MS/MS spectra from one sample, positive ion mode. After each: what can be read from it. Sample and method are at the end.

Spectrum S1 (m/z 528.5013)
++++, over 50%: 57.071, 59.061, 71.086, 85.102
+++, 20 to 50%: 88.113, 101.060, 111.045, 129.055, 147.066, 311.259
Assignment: Composition C32H66NO4+; not identified further. Class: Fatty Acyls. Confidence 0.95. Elutes at 145 s.
Annotated peaks: 57.071 C4H9+; 71.086 C5H11+; 85.102 C6H13+; 101.060 C5H9O2+; 111.045 C6H7O2+; 129.055 C6H9O3+; 147.066 C6H11O4+

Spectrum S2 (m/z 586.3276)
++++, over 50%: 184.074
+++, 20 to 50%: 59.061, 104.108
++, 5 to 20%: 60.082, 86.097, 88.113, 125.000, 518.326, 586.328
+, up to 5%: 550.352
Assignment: Low-mass fragments fit 104.108 C5H14NO+, 88.113 C5H14N+, 86.097 C5H12N+, 60.082 C3H10N+, 59.061 C2H7N2+. Possible markers: 104.108 (choline). Elutes at 143 s.

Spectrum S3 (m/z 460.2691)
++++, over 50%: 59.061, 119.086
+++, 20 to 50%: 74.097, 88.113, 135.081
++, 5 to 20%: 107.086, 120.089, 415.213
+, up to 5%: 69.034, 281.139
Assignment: Neutral losses: C2H7N to 415.213. Low-mass fragments fit 119.086 C9H11+, 107.086 C8H11+, 88.113 C5H14N+, 74.097 C4H12N+, 59.061 C2H7N2+. Elutes at 139 s.

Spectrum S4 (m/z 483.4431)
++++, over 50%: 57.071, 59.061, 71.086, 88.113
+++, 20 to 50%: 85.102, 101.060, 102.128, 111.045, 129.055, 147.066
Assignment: C30H59O4+; most likely C30H58O4 as [M+H]+. No structure assigned. A better scan would help confirm this. Confidence 0.91. Elutes at 155 s.
Annotated peaks: 57.071 C4H9+; 71.086 C5H11+; 85.102 C6H13+; 101.060 C5H9O2+; 111.045 C6H7O2+; 129.055 C6H9O3+; 147.066 C6H11O4+
Candidates for C30H58O4 [M+H]+, with the chance of each: bis(10-methylundecyl) hexanedioate, CC(C)CCCCCCCCCOC(=O)CCCCC(=O)OCCCCCCCCCC(C)C: 0.15; didodecyl hexanedioate, CCCCCCCCCCCCOC(=O)CCCCC(=O)OCCCCCCCCCCCC: 0.14; bis(2-ethyldecyl) hexanedioate, CCCCCCCCC(CC)COC(=O)CCCCC(=O)OCC(CC)CCCCCCCC: 0.04; bis(2-butyloctyl) hexanedioate, CCCCCCC(CCCC)COC(=O)CCCCC(=O)OCC(CCCC)CCCCCC: 0.04; other: 0.63

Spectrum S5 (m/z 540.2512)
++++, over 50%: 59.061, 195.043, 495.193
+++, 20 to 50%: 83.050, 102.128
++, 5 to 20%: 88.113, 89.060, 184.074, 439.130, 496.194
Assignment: Low-mass fragments fit 102.128 C6H16N+, 89.060 C4H9O2+, 88.113 C5H14N+, 59.061 C2H7N2+. Possible markers: 89.060 (polyethylene glycol unit). Elutes at 140 s.

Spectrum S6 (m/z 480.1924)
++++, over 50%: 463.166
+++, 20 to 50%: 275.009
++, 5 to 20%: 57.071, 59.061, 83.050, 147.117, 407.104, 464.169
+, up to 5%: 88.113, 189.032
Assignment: Ion formula probably C20H36NO8P2+. Confidence 0.58. Elutes at 142 s.
Annotated peaks: 57.071 C4H9+; 83.050 C5H7O+; 147.117 C11H15+; 189.032 C7H10O4P+; 275.009 C6H13O8P2+; 407.104 C16H25O8P2+; 463.166 C20H33O8P2+
Candidates for C20H32O8P2 [M+NH4]+, with the chance of each: COP1(=O)OCC2(CO1)COP(=O)(Oc1ccc(C(C)(C)C)cc1C(C)(C)C)OC2 (in silico): 0.11; other: 0.89

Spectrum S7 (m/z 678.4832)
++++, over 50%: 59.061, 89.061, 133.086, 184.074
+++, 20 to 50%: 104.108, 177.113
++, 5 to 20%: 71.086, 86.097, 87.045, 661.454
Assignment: Low-mass fragments fit 104.108 C5H14NO+, 89.061 C4H9O2+, 87.045 C4H7O2+, 86.097 C5H12N+, 71.086 C5H11+, 59.061 C2H7N2+. Possible markers: 104.108 (choline), 89.061 (polyethylene glycol unit). Elutes at 163 s.

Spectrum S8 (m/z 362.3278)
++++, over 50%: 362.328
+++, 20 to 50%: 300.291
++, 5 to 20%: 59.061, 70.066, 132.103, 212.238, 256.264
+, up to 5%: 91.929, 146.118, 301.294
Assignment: Tentatively CCCCCCCCCCCCN(CCOCCO)CCOCCO or a related isomer (C20H43NO4, [M+H]+). Class: Organonitrogen compounds. Confidence 0.52. Elutes at 140 s.
Annotated peaks: 70.066 C4H8N+; 132.103 C6H14NO2+; 146.118 C7H16NO2+; 212.238 C14H30N+; 256.264 C16H34NO+; 300.291 C18H38NO2+; 362.328 C20H44NO4+ precursor
Candidates for C20H43NO4 [M+H]+, with the chance of each: CCCCCCCCCCCCN(CCOCCO)CCOCCO: 0.52; other: 0.48

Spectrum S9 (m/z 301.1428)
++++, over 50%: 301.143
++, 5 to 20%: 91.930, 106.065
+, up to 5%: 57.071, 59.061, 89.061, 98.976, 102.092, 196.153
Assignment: Low-mass fragments fit 106.065 C7H8N+, 89.061 C4H9O2+, 59.061 C2H7N2+, 57.071 C4H9+. Possible markers: 89.061 (polyethylene glycol unit). Elutes at 162 s.

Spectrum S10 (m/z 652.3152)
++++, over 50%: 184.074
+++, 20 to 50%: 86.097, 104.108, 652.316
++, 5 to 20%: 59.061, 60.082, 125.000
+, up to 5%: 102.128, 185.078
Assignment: Low-mass fragments fit 104.108 C5H14NO+, 86.097 C5H12N+, 60.082 C3H10N+, 59.061 C2H7N2+. Possible markers: 104.108 (choline). Elutes at 142 s.

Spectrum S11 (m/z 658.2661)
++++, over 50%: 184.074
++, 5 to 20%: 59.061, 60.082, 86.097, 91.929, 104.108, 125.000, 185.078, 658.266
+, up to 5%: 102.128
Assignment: Low-mass fragments fit 104.108 C5H14NO+, 86.097 C5H12N+, 60.082 C3H10N+, 59.061 C2H7N2+. Possible markers: 104.108 (choline). Elutes at 163 s.

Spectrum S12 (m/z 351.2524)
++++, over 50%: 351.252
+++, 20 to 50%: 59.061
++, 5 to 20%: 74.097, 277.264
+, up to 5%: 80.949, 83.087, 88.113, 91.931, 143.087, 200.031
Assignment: Low-mass fragments fit 143.087 C11H11+, 88.113 C5H14N+, 83.087 C6H11+, 74.097 C4H12N+, 59.061 C2H7N2+. Elutes at 156 s.

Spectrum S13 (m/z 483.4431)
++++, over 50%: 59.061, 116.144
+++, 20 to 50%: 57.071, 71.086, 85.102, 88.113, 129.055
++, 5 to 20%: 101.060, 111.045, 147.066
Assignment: Composition C30H59O4+; not identified further. A better scan would help confirm this. Some main peaks are unassigned, so the spectrum may be mixed. Elutes at 164 s.

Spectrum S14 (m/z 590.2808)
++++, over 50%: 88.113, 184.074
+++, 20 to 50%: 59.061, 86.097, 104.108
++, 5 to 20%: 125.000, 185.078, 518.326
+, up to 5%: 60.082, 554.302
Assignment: Tentative formulas, best first: C32H45KN3O3S+ (86% of fragment height). The first would be C32H45N3O3S as [M+K]+. If C32H45KN3O3S+: fragment formulas: 125.000 C4H6KO2+, 104.108 C5H14NO+, 88.113 C5H14N+, 86.097 C5H12N+, 59.061 C2H7N2+. Elutes at 159 s.

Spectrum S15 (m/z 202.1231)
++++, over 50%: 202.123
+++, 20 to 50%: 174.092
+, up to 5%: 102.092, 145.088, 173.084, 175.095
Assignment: Tentatively 6-ethoxy-2,4-dimethylquinoline, CCOc1ccc2nc(C)cc(C)c2c1 (C13H15NO, [M+H]+). Class: Quinolines and derivatives. Confidence 0.67. Elutes at 142 s.
Annotated peaks: 174.092 C11H12NO+; 202.123 C13H16NO+ precursor
Candidates for C13H15NO [M+H]+, with the chance of each: 6-ethoxy-2,4-dimethylquinoline, CCOc1ccc2nc(C)cc(C)c2c1: 0.67; other: 0.33

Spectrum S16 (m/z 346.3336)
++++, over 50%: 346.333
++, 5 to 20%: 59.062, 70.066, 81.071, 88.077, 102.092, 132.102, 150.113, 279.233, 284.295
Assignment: C20H44NO3+; most likely C20H43NO3 as [M+H]+. No structure assigned. Confidence 0.78. Elutes at 165 s.
Annotated peaks: 70.066 C4H8N+; 81.071 C6H9+; 88.077 C4H10NO+; 102.092 C5H12NO+; 132.102 C6H14NO2+; 150.113 C6H16NO3+; 284.295 C18H38NO+; 346.333 C20H44NO3+ precursor
Candidates, with the chance of each: 2-[2-(2-hydroxyethoxy)ethyl-tetradecylamino]ethanol, CCCCCCCCCCCCCCN(CCO)CCOCCO as [M+H]+: 0.22; 16-[bis(2-hydroxyethyl)amino]hexadecan-1-ol, OCCCCCCCCCCCCCCCCN(CCO)CCO as [M+H]+: 0.04; 15-hydroxyicosanoic acid, CCCCCC(O)CCCCCCCCCCCCCC(=O)O as [M+NH4]+: 0.03; other: 0.71

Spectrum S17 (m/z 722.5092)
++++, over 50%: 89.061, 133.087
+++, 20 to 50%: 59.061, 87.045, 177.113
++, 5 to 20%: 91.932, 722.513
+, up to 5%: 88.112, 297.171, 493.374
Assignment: C37H72NO12+; most likely C37H68O12 as [M+NH4]+. No structure assigned. A better scan would help confirm this. Confidence 0.72. Elutes at 161 s.
Annotated peaks: 87.045 C4H7O2+; 89.061 C4H9O2+; 133.087 C6H13O3+; 177.113 C8H17O4+; 493.374 C26H53O8+; 722.513 C37H72NO12+ precursor
Candidates for C37H68O12 [M+NH4]+, with the chance of each: CCCCCCCCCc1ccc(OCCOCCOCCOCCOCCOCCOCCOCCOCCOCCOCCO)cc1: 0.36; other: 0.64

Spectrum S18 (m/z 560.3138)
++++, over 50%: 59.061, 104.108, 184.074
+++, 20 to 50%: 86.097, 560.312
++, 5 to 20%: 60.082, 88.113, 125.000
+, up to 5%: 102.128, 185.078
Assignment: Low-mass fragments fit 104.108 C5H14NO+, 88.113 C5H14N+, 86.097 C5H12N+, 60.082 C3H10N+, 59.061 C2H7N2+. Possible markers: 104.108 (choline). Elutes at 156 s.

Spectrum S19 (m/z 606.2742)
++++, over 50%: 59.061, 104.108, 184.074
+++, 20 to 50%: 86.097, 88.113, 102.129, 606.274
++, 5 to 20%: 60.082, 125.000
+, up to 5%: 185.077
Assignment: Low-mass fragments fit 104.108 C5H14NO+, 102.129 C6H16N+, 88.113 C5H14N+, 86.097 C5H12N+, 60.082 C3H10N+, 59.061 C2H7N2+. Possible markers: 104.108 (choline). Elutes at 146 s.

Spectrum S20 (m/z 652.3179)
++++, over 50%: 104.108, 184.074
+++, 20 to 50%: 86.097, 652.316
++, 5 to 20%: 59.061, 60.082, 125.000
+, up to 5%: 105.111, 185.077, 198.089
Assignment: Low-mass fragments fit 104.108 C5H14NO+, 86.097 C5H12N+, 60.082 C3H10N+, 59.061 C2H7N2+. Possible markers: 104.108 (choline). Elutes at 160 s.

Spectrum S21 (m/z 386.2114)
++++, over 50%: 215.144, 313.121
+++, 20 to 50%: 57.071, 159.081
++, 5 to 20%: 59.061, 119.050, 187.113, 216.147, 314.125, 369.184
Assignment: Low-mass fragments fit 59.061 C2H7N2+, 57.071 C4H9+. Elutes at 162 s.

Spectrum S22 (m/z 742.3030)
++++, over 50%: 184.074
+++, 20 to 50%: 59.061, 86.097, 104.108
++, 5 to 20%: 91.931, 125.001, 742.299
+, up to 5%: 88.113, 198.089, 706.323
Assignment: Low-mass fragments fit 104.108 C5H14NO+, 86.097 C5H12N+, 59.061 C2H7N2+. Possible markers: 104.108 (choline). Elutes at 147 s.

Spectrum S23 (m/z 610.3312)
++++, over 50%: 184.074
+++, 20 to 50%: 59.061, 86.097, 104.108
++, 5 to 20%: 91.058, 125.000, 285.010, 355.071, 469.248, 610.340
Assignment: Low-mass fragments fit 104.108 C5H14NO+, 86.097 C5H12N+, 59.061 C2H7N2+. Possible markers: 104.108 (choline). Elutes at 161 s.

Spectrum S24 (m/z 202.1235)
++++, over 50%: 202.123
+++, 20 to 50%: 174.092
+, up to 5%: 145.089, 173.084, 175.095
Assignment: Tentatively 6-ethoxy-2,4-dimethylquinoline, CCOc1ccc2nc(C)cc(C)c2c1 (C13H15NO, [M+H]+). Class: Quinolines and derivatives. Confidence 0.67. Elutes at 151 s.
Annotated peaks: 174.092 C11H12NO+; 202.123 C13H16NO+ precursor
Candidates for C13H15NO [M+H]+, with the chance of each: 6-ethoxy-2,4-dimethylquinoline, CCOc1ccc2nc(C)cc(C)c2c1: 0.67; other: 0.33

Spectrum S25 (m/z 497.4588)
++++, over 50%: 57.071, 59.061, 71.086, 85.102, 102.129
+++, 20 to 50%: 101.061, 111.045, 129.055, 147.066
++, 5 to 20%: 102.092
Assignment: Composition C31H61O4+; not identified further. Confidence 0.98. Elutes at 150 s.
Annotated peaks: 57.071 C4H9+; 71.086 C5H11+; 85.102 C6H13+; 101.061 C5H9O2+; 111.045 C6H7O2+; 129.055 C6H9O3+; 147.066 C6H11O4+

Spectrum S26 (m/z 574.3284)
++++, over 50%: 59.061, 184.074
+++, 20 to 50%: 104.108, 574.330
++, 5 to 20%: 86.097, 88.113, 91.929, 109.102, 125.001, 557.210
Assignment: Ion formula probably C26H54ClNO8P+. A better scan would help confirm this. Confidence 0.86. Elutes at 158 s.
Annotated peaks: 86.097 C5H12N+; 88.113 C5H14N+; 104.108 C5H14NO+; 109.102 C8H13+; 574.330 C26H54ClNO8P+ precursor
Candidates for C26H54ClNO8P [M]+, with the chance of each: CCCCCCCCC(O)C(Cl)CCCCCCCC(=O)OC(CO)CO[P+]([O-])(O)OCC[N+](C)(C)C: 0.12; other: 0.88

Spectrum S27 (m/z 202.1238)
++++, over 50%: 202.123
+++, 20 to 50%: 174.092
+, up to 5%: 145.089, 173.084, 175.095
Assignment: Tentatively 6-ethoxy-2,4-dimethylquinoline, CCOc1ccc2nc(C)cc(C)c2c1 (C13H15NO, [M+H]+). Class: Quinolines and derivatives. Confidence 0.67. Elutes at 160 s.
Annotated peaks: 174.092 C11H12NO+; 202.123 C13H16NO+ precursor
Candidates for C13H15NO [M+H]+, with the chance of each: 6-ethoxy-2,4-dimethylquinoline, CCOc1ccc2nc(C)cc(C)c2c1: 0.67; other: 0.33

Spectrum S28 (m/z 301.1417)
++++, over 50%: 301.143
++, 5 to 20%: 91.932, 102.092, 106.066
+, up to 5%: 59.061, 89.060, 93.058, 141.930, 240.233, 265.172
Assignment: Low-mass fragments fit 106.066 C7H8N+, 89.060 C4H9O2+, 59.061 C2H7N2+. Possible markers: 89.060 (polyethylene glycol unit). Elutes at 144 s.

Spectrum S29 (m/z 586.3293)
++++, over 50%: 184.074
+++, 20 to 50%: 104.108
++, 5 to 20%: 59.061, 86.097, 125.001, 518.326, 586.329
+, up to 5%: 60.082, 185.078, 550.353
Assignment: Low-mass fragments fit 104.108 C5H14NO+, 86.097 C5H12N+, 59.061 C2H7N2+. Possible markers: 104.108 (choline). Elutes at 153 s.

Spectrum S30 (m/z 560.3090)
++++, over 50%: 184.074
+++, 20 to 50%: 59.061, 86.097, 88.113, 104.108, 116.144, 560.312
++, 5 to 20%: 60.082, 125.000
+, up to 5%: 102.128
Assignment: A weak lead: LPC 18:1, C26H52NO7P, [M+K]+. Confidence 0.50. Elutes at 146 s.
Annotated peaks: 60.082 C3H10N+; 86.097 C5H12N+; 88.113 C5H14N+; 102.128 C6H16N+; 104.108 C5H14NO+; 116.144 C7H18N+; 560.312 C26H52KNO7P+ precursor

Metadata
Species: Homo sapiens
Mass spectrometer: Q-Exactive
Preparation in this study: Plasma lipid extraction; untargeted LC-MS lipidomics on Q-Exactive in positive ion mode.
Material: plasma
Method: positive mode LC-MS, Q-Exactive
Clinical group: early-stage lung cancer
Title: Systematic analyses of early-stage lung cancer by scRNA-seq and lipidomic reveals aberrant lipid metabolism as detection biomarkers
